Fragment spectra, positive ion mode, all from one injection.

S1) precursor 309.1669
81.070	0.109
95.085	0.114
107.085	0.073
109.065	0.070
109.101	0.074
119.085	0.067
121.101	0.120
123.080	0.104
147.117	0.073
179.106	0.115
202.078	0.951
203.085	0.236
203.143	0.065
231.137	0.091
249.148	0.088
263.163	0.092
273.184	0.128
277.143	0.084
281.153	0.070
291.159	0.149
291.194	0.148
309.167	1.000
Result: Ion formula probably C15H26NaO5+. The call may need more than this one scan. Retention time: 7.6 min.

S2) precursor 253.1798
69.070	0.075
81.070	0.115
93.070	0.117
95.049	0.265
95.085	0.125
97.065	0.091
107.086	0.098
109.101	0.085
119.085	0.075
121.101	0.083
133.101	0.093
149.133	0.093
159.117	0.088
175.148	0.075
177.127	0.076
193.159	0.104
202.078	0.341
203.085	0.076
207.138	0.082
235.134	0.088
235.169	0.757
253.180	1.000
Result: Ion C15H25O3+, likely [M+H]+ of C15H24O3; structure open. Retention time: 7.6 min.
Fragment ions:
- 253.180: C15H25O3+ (precursor)
- 235.169: C15H23O2+ (H2O lost)
- 207.138: C13H19O2+ (C2H6O lost)
- 193.159: C13H21O+ (C2H4O2 lost)
- 177.127: C12H17O+ (C3H8O2 lost)
- 175.148: C13H19+ (C2H6O3 lost)
- 159.117: C12H15+ (C3H10O3 lost)
- 149.133: C11H17+ (C4H8O3 lost)
- 133.101: C10H13+ (C5H12O3 lost)
- 119.085: C9H11+ (C6H14O3 lost)
- 109.101: C8H13+ (C7H12O3 lost)
- 107.086: C8H11+ (C7H14O3 lost)
- 97.065: C6H9O+ (C9H16O2 lost)
- 95.085: C7H11+ (C8H14O3 lost)
- 95.049: C6H7O+ (C9H18O2 lost)
- 93.070: C7H9+ (C8H16O3 lost)
- 81.070: C6H9+ (C9H16O3 lost)
- 69.070: C5H9+ (C10H16O3 lost)

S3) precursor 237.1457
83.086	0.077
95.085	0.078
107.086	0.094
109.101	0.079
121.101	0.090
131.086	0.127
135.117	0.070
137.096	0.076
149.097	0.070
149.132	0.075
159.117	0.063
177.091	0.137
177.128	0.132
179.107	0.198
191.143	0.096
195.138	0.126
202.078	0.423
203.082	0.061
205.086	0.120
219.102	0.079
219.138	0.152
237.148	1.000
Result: Small ions: 109.101 C8H13+, 95.085 C7H11+, 83.086 C6H11+. No confident formula. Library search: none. Retention time: 7.7 min.

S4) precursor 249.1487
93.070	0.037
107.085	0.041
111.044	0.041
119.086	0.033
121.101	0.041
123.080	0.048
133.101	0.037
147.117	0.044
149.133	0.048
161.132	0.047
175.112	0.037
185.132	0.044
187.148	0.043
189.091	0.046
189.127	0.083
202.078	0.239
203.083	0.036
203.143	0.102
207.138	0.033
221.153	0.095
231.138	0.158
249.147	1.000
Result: Ion C15H21O3+, likely [M+H]+ of C15H20O3; structure open. Retention time: 7.7 min.
Fragment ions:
- 249.147: C15H21O3+ (precursor)
- 231.138: C15H19O2+ (H2O lost)
- 221.153: C14H21O2+ (CO lost)
- 207.138: C13H19O2+ (C2H2O lost)
- 203.143: C14H19O+ (CH2O2 lost)
- 189.127: C13H17O+ (C2H4O2 lost)
- 189.091: C12H13O2+ (C3H8O lost)
- 187.148: C14H19+ (CH2O3 lost)
- 185.132: C14H17+ (CH2O2 + H2O lost)
- 175.112: C12H15O+ (C3H6O2 lost)
- 161.132: C12H17+ (C3H4O3 lost)
- 149.133: C11H17+ (C4H4O3 lost)
- 147.117: C11H15+ (C4H6O3 lost)
- 133.101: C10H13+ (C5H8O3 lost)
- 119.086: C9H11+ (C6H10O3 lost)
- 111.044: C6H7O2+ (C9H14O lost)
- 107.085: C8H11+ (C7H10O3 lost)
- 93.070: C7H9+ (C8H12O3 lost)

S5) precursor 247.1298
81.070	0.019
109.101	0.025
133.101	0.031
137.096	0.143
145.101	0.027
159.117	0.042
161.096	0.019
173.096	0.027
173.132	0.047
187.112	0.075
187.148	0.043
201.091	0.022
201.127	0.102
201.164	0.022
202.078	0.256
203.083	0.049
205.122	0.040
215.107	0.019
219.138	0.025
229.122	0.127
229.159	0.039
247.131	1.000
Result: Ion formula probably C13H20NaO3+. Another ion of the same compound would help confirm this. Retention time: 7.7 min.

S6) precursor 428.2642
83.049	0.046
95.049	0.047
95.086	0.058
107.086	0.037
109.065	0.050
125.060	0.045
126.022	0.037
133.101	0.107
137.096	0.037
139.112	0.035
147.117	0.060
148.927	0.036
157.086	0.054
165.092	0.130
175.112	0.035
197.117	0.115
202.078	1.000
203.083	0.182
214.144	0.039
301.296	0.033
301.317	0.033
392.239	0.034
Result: The ion is C22H38NO7+. This scan alone may not settle the call. Retention time: 7.9 min.
Fragment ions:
- 197.117: C11H17O3+
- 165.092: C10H13O2+
- 157.086: C8H13O3+
- 147.117: C11H15+
- 133.101: C10H13+
- 125.060: C7H9O2+
- 109.065: C7H9O+
- 95.086: C7H11+
- 95.049: C6H7O+
- 83.049: C5H7O+

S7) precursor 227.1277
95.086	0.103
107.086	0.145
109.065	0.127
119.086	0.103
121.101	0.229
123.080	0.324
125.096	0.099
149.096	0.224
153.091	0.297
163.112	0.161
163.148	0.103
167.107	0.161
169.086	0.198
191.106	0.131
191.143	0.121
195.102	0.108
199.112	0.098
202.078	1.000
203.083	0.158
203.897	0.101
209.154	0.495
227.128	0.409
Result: Ion C12H19O4+, likely [M+H]+ of C12H18O4; structure open. Retention time: 7.9 min.
Fragment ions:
- 227.128: C12H19O4+ (precursor)
- 195.102: C11H15O3+ (CH4O lost)
- 191.106: C12H15O2+ (2 H2O lost)
- 169.086: C9H13O3+ (C3H6O lost)
- 167.107: C10H15O2+ (C2H4O2 lost)
- 163.112: C11H15O+ (CH2O2 + H2O lost)
- 153.091: C9H13O2+ (C3H6O2 lost)
- 149.096: C10H13O+ (C2H6O3 lost)
- 125.096: C8H13O+ (C4H6O3 lost)
- 119.086: C9H11+ (C3H8O4 lost)
- 109.065: C7H9O+ (C5H10O3 lost)
- 107.086: C8H11+ (C4H8O4 lost)
- 95.086: C7H11+ (C5H8O4 lost)

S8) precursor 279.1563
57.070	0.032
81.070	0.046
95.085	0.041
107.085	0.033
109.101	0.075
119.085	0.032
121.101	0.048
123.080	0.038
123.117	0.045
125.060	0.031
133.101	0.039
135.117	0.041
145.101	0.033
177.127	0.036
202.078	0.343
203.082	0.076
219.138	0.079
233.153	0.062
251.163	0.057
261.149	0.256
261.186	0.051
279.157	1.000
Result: Ion formula probably C14H24NaO4+. Another ion of the same compound would help confirm this. Retention time: 8.0 min.

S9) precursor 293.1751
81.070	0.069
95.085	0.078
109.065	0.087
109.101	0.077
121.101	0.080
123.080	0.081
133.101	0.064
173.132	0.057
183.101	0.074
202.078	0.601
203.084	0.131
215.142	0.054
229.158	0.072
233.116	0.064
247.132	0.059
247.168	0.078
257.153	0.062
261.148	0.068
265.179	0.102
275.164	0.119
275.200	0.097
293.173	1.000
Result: Neutral losses: H2O to 275.164, CO to 265.179, CH2O2 to 247.168, CH2O2 + H2O to 229.158. Small ions: 173.132 C13H17+, 133.101 C10H13+, 109.101 C8H13+, 109.065 C7H9O+, 95.085 C7H11+, 81.070 C6H9+. No confident formula. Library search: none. Retention time: 8.0 min.

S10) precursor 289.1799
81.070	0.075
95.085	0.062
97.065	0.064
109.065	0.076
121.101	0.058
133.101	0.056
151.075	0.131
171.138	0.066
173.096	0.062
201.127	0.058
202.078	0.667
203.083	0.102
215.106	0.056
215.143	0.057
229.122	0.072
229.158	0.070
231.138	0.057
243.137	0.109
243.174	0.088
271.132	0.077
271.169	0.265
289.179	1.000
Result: The ion is C18H25O3+. Retention time: 8.0 min.
Fragment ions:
- 289.179: C18H25O3+ (precursor)
- 271.169: C18H23O2+ (H2O lost)
- 243.174: C17H23O+ (CH2O2 lost)
- 243.137: C16H19O2+ (C2H6O lost)
- 231.138: C15H19O2+ (C3H6O lost)
- 229.158: C16H21O+ (C2H4O2 lost)
- 229.122: C15H17O2+ (C3H8O lost)
- 215.143: C15H19O+ (C3H6O2 lost)
- 215.106: C14H15O2+ (C4H10O lost)
- 201.127: C14H17O+ (C4H8O2 lost)
- 173.096: C12H13O+ (C6H12O2 lost)
- 171.138: C10H19O2+ (C8H6O lost)
- 151.075: C9H11O2+ (C9H14O lost)
- 133.101: C10H13+ (C8H12O3 lost)
- 109.065: C7H9O+ (C11H16O2 lost)
- 97.065: C6H9O+ (C12H16O2 lost)
- 95.085: C7H11+ (C11H14O3 lost)
- 81.070: C6H9+

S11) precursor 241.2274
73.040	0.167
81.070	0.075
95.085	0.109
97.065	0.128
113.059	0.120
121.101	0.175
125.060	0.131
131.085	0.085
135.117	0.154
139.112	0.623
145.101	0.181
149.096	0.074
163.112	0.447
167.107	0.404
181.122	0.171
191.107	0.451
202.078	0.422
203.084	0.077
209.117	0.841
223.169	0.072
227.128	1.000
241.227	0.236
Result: The ion is C14H29N2O+. This scan alone may not settle the call. Some main peaks are unassigned, so the spectrum may be mixed. Retention time: 8.1 min.

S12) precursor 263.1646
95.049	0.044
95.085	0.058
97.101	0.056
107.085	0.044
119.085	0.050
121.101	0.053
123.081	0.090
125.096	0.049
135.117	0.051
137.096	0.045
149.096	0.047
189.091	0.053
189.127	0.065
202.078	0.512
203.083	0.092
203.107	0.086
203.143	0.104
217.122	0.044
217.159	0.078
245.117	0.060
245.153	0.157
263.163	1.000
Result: Ion C16H23O3+, likely [M+H]+ of C16H22O3; structure open. Retention time: 8.1 min.
Fragment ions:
- 263.163: C16H23O3+ (precursor)
- 245.153: C16H21O2+ (H2O lost)
- 217.159: C15H21O+ (CH2O2 lost)
- 217.122: C14H17O2+ (C2H6O lost)
- 203.143: C14H19O+ (C2H4O2 lost)
- 203.107: C13H15O2+ (C3H8O lost)
- 189.127: C13H17O+ (C3H6O2 lost)
- 189.091: C12H13O2+ (C4H10O lost)
- 149.096: C10H13O+ (C6H10O2 lost)
- 137.096: C9H13O+ (C7H10O2 lost)
- 135.117: C10H15+ (C6H8O3 lost)
- 125.096: C8H13O+ (C8H10O2 lost)
- 119.085: C9H11+ (C7H12O3 lost)
- 107.085: C8H11+ (C8H12O3 lost)
- 97.101: C7H13+ (C9H10O3 lost)
- 95.085: C7H11+ (C9H12O3 lost)
- 95.049: C6H7O+ (C10H16O2 lost)

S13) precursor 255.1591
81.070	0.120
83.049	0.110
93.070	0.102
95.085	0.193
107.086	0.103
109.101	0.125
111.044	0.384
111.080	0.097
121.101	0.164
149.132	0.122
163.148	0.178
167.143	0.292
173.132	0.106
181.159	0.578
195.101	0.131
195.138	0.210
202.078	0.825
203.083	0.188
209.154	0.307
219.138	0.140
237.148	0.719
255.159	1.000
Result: Ion C14H23O4+, likely [M+H]+ of C14H22O4; structure open. Retention time: 8.1 min.
Fragment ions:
- 255.159: C14H23O4+ (precursor)
- 237.148: C14H21O3+ (H2O lost)
- 219.138: C14H19O2+ (2 H2O lost)
- 209.154: C13H21O2+ (CH2O2 lost)
- 195.138: C12H19O2+ (C2H4O2 lost)
- 195.101: C11H15O3+ (C3H8O lost)
- 181.159: C12H21O+ (C2H2O3 lost)
- 173.132: C13H17+ (CH6O4 lost)
- 167.143: C11H19O+ (C3H4O3 lost)
- 163.148: C12H19+ (C2H4O4 lost)
- 149.132: C11H17+ (C3H6O4 lost)
- 111.080: C7H11O+ (C7H12O3 lost)
- 111.044: C6H7O2+ (C8H16O2 lost)
- 109.101: C8H13+ (C6H10O4 lost)
- 107.086: C8H11+ (C6H12O4 lost)
- 95.085: C7H11+ (C7H12O4 lost)
- 93.070: C7H9+ (C7H14O4 lost)
- 83.049: C5H7O+ (C9H16O3 lost)
- 81.070: C6H9+ (C8H14O4 lost)

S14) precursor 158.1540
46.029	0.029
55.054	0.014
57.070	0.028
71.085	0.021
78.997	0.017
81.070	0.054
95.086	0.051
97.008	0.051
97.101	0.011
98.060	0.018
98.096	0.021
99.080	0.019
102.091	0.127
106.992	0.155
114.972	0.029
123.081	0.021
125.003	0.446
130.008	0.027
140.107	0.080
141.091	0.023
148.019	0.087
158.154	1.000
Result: Ion C9H20NO+, likely [M+H]+ of C9H19NO; structure open. Retention time: 8.1 min.

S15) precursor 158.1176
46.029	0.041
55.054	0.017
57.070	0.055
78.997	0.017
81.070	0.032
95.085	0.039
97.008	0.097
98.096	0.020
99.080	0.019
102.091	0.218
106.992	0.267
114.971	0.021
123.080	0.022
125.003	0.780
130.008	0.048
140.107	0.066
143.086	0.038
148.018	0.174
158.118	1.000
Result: Ion formula probably C8H16NO2+. The call may need more than this one scan. Retention time: 8.2 min.

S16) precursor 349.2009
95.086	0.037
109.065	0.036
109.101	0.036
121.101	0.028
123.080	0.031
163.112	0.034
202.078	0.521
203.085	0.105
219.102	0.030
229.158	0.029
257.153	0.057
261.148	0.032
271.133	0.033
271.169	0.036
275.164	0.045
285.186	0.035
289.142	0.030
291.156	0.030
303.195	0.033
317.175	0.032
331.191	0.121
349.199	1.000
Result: Ion C20H29O5+, likely [M+H]+ of C20H28O5; structure open. Retention time: 8.2 min.

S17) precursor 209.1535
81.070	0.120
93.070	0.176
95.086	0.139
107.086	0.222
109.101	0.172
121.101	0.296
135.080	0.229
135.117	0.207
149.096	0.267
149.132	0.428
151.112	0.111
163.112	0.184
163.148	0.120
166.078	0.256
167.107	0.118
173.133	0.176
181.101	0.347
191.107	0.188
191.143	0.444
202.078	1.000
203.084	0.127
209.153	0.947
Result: Ion C13H21O2+, likely [M+H]+ of C13H20O2; structure open. Retention time: 8.2 min.
Structure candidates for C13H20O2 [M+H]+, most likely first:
- CC(=O)C=CC12OC1(C)CCCC2(C)C 0.16
- not listed 0.84
Fragment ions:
- 209.153: C13H21O2+ (precursor)
- 191.143: C13H19O+ (H2O lost)
- 173.133: C13H17+ (2 H2O lost)
- 167.107: C10H15O2+ (C3H6 lost)
- 163.148: C12H19+ (CH2O2 lost)
- 163.112: C11H15O+ (C2H6O lost)
- 151.112: C10H15O+ (C3H6O lost)
- 149.132: C11H17+ (C2H4O2 lost)
- 149.096: C10H13O+ (C3H8O lost)
- 135.117: C10H15+ (C3H6O2 lost)
- 135.080: C9H11O+ (C4H10O lost)
- 109.101: C8H13+ (C5H8O2 lost)
- 107.086: C8H11+ (C5H10O2 lost)
- 95.086: C7H11+ (C6H10O2 lost)
- 93.070: C7H9+ (C6H12O2 lost)
- 81.070: C6H9+ (C7H12O2 lost)

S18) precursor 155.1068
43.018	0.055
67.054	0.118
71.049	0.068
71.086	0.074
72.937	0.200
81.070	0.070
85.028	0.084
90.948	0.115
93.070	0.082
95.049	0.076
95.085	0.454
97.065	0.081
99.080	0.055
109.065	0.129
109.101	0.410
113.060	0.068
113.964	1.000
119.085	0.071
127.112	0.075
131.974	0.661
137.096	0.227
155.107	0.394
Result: Ion C9H15O2+, likely [M+H]+ of C9H14O2; structure open. Retention time: 8.2 min.

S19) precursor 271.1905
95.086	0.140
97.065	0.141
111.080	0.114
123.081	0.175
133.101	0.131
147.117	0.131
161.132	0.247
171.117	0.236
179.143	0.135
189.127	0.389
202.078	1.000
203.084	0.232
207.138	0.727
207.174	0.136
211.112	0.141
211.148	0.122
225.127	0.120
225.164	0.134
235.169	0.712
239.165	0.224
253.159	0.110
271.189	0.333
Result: Ion C15H27O4+, likely [M+H]+ of C15H26O4; structure open. Retention time: 8.3 min.
Structure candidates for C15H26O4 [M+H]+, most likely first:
- COC(=O)CCC=CCCCCCCCC(=O)OC (in silico) 0.06
- dimethyl 6-methylidenedodecanedioate, C=C(CCCCCC(=O)OC)CCCCC(=O)OC 0.05
- not listed 0.89
Fragment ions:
- 271.189: C15H27O4+ (precursor)
- 239.165: C14H23O3+ (CH4O lost)
- 235.169: C15H23O2+ (2 H2O lost)
- 207.174: C14H23O+ (CH2O2 + H2O lost)
- 207.138: C13H19O2+ (C2H8O2 lost)
- 189.127: C13H17O+ (C2H10O3 lost)
- 179.143: C12H19O+ (C3H8O3 lost)
- 171.117: C13H15+ (C2H12O4 lost)
- 161.132: C12H17+ (C3H10O4 lost)
- 147.117: C11H15+ (C4H12O4 lost)
- 133.101: C10H13+ (C5H14O4 lost)
- 111.080: C7H11O+ (C8H16O3 lost)
- 97.065: C6H9O+ (C9H18O3 lost)
- 95.086: C7H11+ (C8H16O4 lost)

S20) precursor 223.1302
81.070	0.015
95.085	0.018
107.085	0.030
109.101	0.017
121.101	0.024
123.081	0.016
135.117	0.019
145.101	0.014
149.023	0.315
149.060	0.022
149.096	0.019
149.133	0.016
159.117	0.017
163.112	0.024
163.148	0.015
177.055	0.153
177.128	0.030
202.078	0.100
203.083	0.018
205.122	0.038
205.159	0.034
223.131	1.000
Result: The ion is C11H20NaO3+. Another ion of the same compound would help confirm this. Retention time: 8.3 min.

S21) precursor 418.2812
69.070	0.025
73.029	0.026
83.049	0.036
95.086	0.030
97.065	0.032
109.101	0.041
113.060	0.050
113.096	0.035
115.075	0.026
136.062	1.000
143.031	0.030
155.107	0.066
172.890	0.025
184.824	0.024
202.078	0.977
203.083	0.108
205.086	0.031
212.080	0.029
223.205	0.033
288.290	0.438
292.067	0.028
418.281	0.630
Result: Small ions: 155.107 C9H15O2+, 136.062 C5H6N5+. Commonly read as 136.062 (protonated adenine), though other structures fit. No confident formula. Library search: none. Retention time: 8.3 min.

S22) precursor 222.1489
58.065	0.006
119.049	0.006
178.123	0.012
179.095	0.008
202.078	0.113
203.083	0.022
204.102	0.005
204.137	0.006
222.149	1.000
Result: The ion is C13H20NO2+. Another ion of the same compound would help confirm this. Retention time: 8.4 min.

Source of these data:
Listed for the study as a whole: Synechococcus, environmental samples
MS platform: Orbitrap Exploris 480
Study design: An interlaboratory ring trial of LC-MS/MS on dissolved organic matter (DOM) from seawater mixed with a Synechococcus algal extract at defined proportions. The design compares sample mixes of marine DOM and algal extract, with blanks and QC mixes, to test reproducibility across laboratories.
Sample: material: DOM extract with high algal extract (45 ug); method: Pos mode, MS2, Orbitrap Exploris 480, C18
Study: DOM Interlab Ring Trial LCMS - Lab 26
Tags: LCMS, DOM, Algal, Interlab
Repository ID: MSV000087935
